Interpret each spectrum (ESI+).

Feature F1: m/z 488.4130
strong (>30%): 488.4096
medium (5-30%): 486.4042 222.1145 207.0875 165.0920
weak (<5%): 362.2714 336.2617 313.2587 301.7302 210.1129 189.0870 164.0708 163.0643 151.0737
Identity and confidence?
Unassigned. RT 11.8 min.

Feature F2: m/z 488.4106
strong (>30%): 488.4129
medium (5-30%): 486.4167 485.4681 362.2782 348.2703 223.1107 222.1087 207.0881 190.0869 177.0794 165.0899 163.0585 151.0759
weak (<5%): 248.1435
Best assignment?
No confident match or formula. RT 11.8 min.

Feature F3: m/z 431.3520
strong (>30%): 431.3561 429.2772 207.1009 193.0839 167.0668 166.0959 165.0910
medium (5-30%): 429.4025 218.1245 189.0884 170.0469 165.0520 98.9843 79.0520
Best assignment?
Small ions: 165.0910 C10H13O2+. RT 11.8 min.

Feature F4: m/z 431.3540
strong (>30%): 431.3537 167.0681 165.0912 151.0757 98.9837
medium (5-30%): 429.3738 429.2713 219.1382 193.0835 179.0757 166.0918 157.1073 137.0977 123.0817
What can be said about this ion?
Small ions: 157.1073 C6H13N4O+. RT 11.9 min.

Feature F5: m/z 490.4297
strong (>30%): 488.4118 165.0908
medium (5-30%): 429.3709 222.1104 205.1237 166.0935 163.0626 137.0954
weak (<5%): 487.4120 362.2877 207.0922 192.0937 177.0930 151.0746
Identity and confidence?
Small ions: 165.0908 C10H13O2+, 137.0954 C9H13O+. RT 11.9 min.

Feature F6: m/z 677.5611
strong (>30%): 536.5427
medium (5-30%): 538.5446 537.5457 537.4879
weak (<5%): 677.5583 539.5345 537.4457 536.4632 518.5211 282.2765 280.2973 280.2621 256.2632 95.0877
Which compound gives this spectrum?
Likely inorganic or metal-containing ion. Estimated probability 0.80. RT 11.9 min.

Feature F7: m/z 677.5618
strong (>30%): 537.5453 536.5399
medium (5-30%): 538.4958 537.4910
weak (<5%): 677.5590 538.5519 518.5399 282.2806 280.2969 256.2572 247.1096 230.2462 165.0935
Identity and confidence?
Likely inorganic or metal-containing ion. Estimated probability 0.80. RT 11.9 min.

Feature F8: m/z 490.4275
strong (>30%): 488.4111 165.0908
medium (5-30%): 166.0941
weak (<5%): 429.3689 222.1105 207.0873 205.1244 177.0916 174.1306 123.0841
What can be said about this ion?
Tentative formulas, best first: C28H60NO3S+ 0.08. Small ions: 165.0908 C10H13O2+. RT 11.9 min.

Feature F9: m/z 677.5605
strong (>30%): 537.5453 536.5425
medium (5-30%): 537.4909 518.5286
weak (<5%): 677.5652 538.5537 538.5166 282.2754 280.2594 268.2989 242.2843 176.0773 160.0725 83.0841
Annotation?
Likely the lipid PE-Cer 35:0;O2 (C37H77N2O6P, [M+H]+). Estimated probability 0.88. RT 12.0 min.
Peaks:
518.5286 = C35H68NO+ (loss of C2H10NO5P)

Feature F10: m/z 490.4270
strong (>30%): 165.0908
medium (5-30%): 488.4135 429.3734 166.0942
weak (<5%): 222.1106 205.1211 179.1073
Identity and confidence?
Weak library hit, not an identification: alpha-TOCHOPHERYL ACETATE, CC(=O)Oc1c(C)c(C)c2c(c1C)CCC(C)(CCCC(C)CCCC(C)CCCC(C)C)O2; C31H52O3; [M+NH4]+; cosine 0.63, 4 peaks. Tentative formulas, best first: C31H56NO3+ 0.32; C28H60NO3S+ 0.09. Small ions: 165.0908 C10H13O2+. RT 12.0 min.

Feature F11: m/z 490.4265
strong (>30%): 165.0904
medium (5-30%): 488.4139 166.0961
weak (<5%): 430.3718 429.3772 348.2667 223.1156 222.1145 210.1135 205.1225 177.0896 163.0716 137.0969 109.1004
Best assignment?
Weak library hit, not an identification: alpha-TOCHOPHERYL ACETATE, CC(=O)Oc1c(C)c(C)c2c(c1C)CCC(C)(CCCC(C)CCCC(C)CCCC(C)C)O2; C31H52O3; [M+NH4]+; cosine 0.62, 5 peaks. Tentative formulas, best first: C31H56NO3+ 0.27. RT 12.0 min.

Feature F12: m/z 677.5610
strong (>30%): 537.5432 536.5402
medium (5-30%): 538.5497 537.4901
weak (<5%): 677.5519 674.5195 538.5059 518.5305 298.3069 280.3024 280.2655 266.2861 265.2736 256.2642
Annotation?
Tentatively the lipid PE-Cer 35:0;O2 (C37H77N2O6P, [M+H]+). A better scan would help confirm this. Estimated probability 0.60. RT 12.0 min.
Peaks:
536.5402 = C35H70NO2+ (loss of C2H8NO4P)
677.5519 = C37H78N2O6P+ precursor

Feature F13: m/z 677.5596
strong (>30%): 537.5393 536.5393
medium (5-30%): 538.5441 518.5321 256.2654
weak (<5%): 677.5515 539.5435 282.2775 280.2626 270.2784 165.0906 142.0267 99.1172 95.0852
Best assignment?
Tentatively the lipid PE-Cer 35:0;O2 (C37H77N2O6P, [M+H]+). Estimated probability 0.65. RT 12.0 min.
Peaks:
95.0852 = C7H11+
280.2626 = C18H34NO+
536.5393 = C35H70NO2+ (loss of C2H8NO4P)
677.5515 = C37H78N2O6P+ precursor

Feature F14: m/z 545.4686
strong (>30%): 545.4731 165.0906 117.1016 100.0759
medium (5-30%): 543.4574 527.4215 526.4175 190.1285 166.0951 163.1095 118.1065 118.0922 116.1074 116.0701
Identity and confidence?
Tentative formulas, best first: C34H61N2O3+ 0.25. Small ions: 117.1016 C5H13N2O+, 116.0701 C5H10NO2+, 100.0759 C5H10NO+. RT 12.2 min.

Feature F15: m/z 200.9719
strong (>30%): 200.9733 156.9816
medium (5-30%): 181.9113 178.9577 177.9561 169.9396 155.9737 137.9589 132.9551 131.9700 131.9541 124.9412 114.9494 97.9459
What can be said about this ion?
Likely inorganic or metal-containing ion. Estimated probability 0.65. RT 12.2 min.

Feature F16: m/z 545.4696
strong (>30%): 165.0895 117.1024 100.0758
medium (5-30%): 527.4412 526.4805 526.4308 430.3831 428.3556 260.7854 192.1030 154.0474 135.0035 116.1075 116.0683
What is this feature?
Small ions: 117.1024 C5H13N2O+, 100.0758 C5H10NO+. RT 12.2 min.

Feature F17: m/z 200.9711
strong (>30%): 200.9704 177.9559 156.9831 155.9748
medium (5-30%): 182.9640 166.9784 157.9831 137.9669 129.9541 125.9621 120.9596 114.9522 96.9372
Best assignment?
Likely inorganic or metal-containing ion. Estimated probability 0.80. RT 12.2 min.

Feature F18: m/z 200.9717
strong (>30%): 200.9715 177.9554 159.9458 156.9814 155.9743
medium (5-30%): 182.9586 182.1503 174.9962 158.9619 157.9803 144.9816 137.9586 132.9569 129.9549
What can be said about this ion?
Likely inorganic or metal-containing ion. Estimated probability 0.80. RT 12.2 min.

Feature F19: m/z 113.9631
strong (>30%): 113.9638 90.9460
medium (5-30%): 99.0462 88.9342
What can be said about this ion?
Likely iron adduct ion: FeC2H4NO+. A better scan would help confirm this. Estimated probability 0.95. RT 12.5 min.

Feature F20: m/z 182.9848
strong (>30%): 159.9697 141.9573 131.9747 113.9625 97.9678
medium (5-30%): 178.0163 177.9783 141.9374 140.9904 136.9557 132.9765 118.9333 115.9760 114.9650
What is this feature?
Likely inorganic or metal-containing ion. Estimated probability 0.80. RT 12.6 min.

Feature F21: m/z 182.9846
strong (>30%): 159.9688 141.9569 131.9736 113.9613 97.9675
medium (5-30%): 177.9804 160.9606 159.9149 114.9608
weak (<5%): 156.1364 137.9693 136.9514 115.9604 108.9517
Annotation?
Likely inorganic or metal-containing ion. Estimated probability 0.80. RT 12.6 min.

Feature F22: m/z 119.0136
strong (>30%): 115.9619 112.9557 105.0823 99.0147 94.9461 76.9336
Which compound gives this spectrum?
Likely inorganic or metal-containing ion. A better scan would help confirm this. Estimated probability 0.78. RT 12.6 min.

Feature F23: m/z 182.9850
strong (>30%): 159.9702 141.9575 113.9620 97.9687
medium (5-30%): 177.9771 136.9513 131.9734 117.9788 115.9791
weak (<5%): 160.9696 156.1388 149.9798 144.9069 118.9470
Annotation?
Likely inorganic or metal-containing ion. Estimated probability 0.80. RT 12.6 min.

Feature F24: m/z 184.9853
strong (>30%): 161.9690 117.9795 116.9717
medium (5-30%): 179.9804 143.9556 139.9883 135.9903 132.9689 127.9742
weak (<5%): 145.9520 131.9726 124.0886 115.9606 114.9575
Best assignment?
Likely inorganic or metal-containing ion. Estimated probability 0.80. RT 12.6 min.

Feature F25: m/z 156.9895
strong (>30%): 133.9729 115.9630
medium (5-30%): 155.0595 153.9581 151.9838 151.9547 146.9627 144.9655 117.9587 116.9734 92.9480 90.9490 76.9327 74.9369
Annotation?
Likely inorganic or metal-containing ion. Estimated probability 0.80. RT 12.7 min.

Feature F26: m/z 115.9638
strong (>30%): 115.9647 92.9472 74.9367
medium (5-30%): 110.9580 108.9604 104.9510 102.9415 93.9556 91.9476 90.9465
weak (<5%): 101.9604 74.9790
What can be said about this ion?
Likely inorganic or metal-containing ion. Estimated probability 0.80. RT 12.7 min.

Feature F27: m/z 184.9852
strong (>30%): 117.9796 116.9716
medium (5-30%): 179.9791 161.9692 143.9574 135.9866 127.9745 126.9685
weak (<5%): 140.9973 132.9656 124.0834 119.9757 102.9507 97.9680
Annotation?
Likely inorganic or metal-containing ion. Estimated probability 0.80. RT 12.7 min.

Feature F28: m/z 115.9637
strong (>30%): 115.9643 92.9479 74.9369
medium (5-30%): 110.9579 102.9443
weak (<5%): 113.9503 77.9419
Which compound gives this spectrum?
Likely inorganic or metal-containing ion. Estimated probability 0.80. RT 12.7 min.

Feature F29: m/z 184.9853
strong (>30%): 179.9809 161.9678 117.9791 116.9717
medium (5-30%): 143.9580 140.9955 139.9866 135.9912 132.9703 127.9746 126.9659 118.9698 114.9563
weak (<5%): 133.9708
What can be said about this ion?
Likely inorganic or metal-containing ion. Estimated probability 0.80. RT 12.7 min.

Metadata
Organism: Homo sapiens
Instrument: maXis
Preparation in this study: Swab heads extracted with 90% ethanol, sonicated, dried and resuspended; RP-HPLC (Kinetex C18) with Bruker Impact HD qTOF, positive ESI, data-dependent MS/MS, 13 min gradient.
Study design: Fecal swab extracts from citizen-science participants were profiled by untargeted LC-MS/MS. The design compares people who reported no antibiotic use in the past year with those who used antibiotics recently.
Extract: 90% ethanol
Method: RP C18 LC-MS/MS positive, maXis qTOF
Material: feces (swab extract)
Study: AMG 500 antibiotics 09222016
